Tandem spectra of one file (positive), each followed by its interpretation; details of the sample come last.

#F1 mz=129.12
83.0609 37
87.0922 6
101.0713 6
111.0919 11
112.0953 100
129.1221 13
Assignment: Unassigned. Retention time: 10.5 min.

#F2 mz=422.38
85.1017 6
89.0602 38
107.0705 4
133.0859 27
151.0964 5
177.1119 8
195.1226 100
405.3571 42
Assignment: Small ions: 133.0859 C6H13O3+, 89.0602 C4H9O2+, 85.1017 C6H13+. Retention time: 8.4 min.

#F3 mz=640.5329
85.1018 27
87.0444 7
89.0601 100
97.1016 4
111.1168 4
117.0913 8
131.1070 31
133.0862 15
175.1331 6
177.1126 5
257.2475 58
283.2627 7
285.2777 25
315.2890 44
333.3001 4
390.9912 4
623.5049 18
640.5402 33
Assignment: Small ions: 133.0862 C6H13O3+, 131.1070 C7H15O2+, 117.0913 C6H13O2+, 89.0601 C4H9O2+, 87.0444 C4H7O2+, 85.1018 C6H13+. Retention time: 8.9 min.

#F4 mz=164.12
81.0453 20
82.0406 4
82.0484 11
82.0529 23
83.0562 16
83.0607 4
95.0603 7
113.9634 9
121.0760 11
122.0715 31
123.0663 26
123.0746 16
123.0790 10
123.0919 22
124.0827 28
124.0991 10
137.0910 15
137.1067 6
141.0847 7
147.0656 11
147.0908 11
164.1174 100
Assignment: Small ions: 123.0919 C7H11N2+, 122.0715 C6H8N3+, 121.0760 C7H9N2+, 95.0603 C5H7N2+, 83.0607 C4H7N2+, 81.0453 C4H5N2+. Retention time: 10.6 min.

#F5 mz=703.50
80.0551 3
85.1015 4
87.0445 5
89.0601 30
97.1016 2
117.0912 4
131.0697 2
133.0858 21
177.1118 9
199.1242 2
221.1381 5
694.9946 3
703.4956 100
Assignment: Small ions: 133.0858 C6H13O3+, 117.0912 C6H13O2+, 97.1016 C7H13+, 89.0601 C4H9O2+, 87.0445 C4H7O2+, 85.1015 C6H13+. Retention time: 8.8 min.

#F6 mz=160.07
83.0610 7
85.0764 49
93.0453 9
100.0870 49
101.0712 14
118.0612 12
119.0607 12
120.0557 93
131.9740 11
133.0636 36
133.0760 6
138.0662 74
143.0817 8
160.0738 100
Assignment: Small ions: 101.0712 C4H9N2O+, 100.0870 C4H10N3+, 85.0764 C4H9N2+. Retention time: 9.9 min.

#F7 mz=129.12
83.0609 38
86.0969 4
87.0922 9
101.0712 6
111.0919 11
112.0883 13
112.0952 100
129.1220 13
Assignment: Unknown. Retention time: 10.2 min.

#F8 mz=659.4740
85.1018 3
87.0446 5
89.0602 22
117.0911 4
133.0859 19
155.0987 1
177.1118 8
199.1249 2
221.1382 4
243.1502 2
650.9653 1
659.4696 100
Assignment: Small ions: 133.0859 C6H13O3+, 117.0911 C6H13O2+, 89.0602 C4H9O2+, 87.0446 C4H7O2+, 85.1018 C6H13+. Retention time: 8.9 min.

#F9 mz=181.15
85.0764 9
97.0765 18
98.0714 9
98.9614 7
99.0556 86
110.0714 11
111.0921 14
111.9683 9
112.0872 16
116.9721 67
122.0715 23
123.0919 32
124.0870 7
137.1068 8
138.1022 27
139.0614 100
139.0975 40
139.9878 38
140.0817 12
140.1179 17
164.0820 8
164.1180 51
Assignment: No annotation. Retention time: 10.1 min.

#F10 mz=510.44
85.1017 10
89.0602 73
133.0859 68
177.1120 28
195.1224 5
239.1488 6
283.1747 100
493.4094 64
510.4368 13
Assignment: Small ions: 133.0859 C6H13O3+, 89.0602 C4H9O2+, 85.1017 C6H13+. Retention time: 8.3 min.

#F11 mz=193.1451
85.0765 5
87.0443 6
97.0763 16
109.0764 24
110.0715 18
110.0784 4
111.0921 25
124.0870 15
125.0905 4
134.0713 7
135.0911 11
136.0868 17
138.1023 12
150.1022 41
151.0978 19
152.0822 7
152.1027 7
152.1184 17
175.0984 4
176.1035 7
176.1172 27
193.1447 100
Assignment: Small ions: 152.1184 C8H14N3+, 151.0978 C7H11N4+, 150.1022 C8H12N3+, 138.1023 C7H12N3+, 136.0868 C7H10N3+, 135.0911 C8H11N2+, 134.0713 C7H8N3+, 124.0870 C6H10N3+, 111.0921 C6H11N2+, 110.0715 C5H8N3+, 109.0764 C6H9N2+, 97.0763 C5H9N2+, 85.0765 C4H9N2+. Retention time: 9.6 min.

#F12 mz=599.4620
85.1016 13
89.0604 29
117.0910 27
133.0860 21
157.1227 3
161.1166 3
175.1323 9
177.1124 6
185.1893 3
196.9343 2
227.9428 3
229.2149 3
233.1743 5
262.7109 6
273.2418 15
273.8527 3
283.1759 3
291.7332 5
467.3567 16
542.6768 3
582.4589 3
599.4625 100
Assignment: Small ions: 157.1227 C9H17O2+, 133.0860 C6H13O3+, 117.0910 C6H13O2+, 89.0604 C4H9O2+, 85.1016 C6H13+. Retention time: 9.0 min.

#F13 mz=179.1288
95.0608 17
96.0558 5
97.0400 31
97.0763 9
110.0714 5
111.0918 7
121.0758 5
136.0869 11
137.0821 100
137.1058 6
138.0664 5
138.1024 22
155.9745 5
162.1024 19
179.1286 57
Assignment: Small ions: 162.1024 C9H12N3+, 138.1024 C7H12N3+, 137.0821 C6H9N4+, 136.0869 C7H10N3+, 121.0758 C7H9N2+, 111.0918 C6H11N2+, 97.0763 C5H9N2+, 95.0608 C5H7N2+. Retention time: 9.9 min.

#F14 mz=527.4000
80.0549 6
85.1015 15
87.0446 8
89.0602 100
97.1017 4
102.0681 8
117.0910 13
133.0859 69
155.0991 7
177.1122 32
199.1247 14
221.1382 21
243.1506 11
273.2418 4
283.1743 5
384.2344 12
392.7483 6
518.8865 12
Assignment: Small ions: 133.0859 C6H13O3+, 117.0910 C6H13O2+, 89.0602 C4H9O2+, 87.0446 C4H7O2+, 85.1015 C6H13+. Retention time: 9.0 min.

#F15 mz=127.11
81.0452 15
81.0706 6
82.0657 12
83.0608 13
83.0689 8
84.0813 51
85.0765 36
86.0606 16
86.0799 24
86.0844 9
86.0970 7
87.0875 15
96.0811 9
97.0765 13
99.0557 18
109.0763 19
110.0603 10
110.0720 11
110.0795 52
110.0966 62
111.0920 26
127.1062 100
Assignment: Small ions: 111.0920 C6H11N2+, 97.0765 C5H9N2+, 96.0811 C6H10N+, 86.0970 C5H12N+, 85.0765 C4H9N2+, 84.0813 C5H10N+, 83.0608 C4H7N2+, 82.0657 C5H8N+, 81.0706 C6H9+. Retention time: 9.6 min.

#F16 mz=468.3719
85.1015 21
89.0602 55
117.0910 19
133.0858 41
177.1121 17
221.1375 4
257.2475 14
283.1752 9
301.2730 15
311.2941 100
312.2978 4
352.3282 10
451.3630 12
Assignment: Small ions: 133.0858 C6H13O3+, 117.0910 C6H13O2+, 89.0602 C4H9O2+, 85.1015 C6H13+. Retention time: 8.7 min.

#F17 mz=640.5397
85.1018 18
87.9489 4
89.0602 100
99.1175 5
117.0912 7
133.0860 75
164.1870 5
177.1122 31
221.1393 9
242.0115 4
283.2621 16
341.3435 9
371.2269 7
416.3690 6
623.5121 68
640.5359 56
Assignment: Small ions: 133.0860 C6H13O3+, 117.0912 C6H13O2+, 89.0602 C4H9O2+, 85.1018 C6H13+. Retention time: 9.1 min.

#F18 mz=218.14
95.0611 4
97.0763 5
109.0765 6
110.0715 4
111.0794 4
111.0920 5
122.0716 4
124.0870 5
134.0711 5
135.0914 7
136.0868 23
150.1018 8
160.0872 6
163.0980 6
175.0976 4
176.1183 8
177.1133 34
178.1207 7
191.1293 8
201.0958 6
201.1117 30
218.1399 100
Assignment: Small ions: 163.0980 C8H11N4+, 136.0868 C7H10N3+, 135.0914 C8H11N2+, 134.0711 C7H8N3+, 124.0870 C6H10N3+, 111.0920 C6H11N2+, 110.0715 C5H8N3+, 109.0765 C6H9N2+, 97.0763 C5H9N2+, 95.0611 C5H7N2+. Retention time: 11.5 min.

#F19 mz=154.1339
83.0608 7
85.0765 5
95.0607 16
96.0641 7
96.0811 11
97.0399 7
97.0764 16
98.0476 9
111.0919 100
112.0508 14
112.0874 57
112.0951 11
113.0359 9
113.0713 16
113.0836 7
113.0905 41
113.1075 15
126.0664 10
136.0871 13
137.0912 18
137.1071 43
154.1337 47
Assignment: Small ions: 137.1071 C8H13N2+, 113.1075 C6H13N2+, 111.0919 C6H11N2+, 97.0764 C5H9N2+, 96.0811 C6H10N+, 95.0607 C5H7N2+, 85.0765 C4H9N2+, 83.0608 C4H7N2+. Retention time: 10.9 min.

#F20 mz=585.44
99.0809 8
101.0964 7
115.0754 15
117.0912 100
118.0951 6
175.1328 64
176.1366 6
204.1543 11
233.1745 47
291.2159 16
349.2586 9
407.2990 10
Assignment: Small ions: 117.0912 C6H13O2+, 115.0754 C6H11O2+, 101.0964 C6H13O+, 99.0809 C6H11O+. Retention time: 10.0 min.

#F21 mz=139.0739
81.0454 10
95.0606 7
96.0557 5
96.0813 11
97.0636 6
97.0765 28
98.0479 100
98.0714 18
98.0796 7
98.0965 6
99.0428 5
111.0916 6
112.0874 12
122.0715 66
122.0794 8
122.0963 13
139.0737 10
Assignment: Small ions: 122.0715 C6H8N3+, 98.0714 C4H8N3+, 97.0765 C5H9N2+, 96.0557 C4H6N3+, 95.0606 C5H7N2+, 81.0454 C4H5N2+. Retention time: 9.4 min.

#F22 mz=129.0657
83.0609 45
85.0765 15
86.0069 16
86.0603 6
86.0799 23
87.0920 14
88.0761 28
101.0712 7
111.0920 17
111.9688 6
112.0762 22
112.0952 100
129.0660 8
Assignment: Small ions: 101.0712 C4H9N2O+, 86.0603 C4H8NO+, 85.0765 C4H9N2+, 83.0609 C4H7N2+. Retention time: 8.6 min.

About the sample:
Species: Homo sapiens
Mass spectrometer: Q Exactive
Run details: method: Q Exactive; material: feces
Dataset: AMG SeedGrant
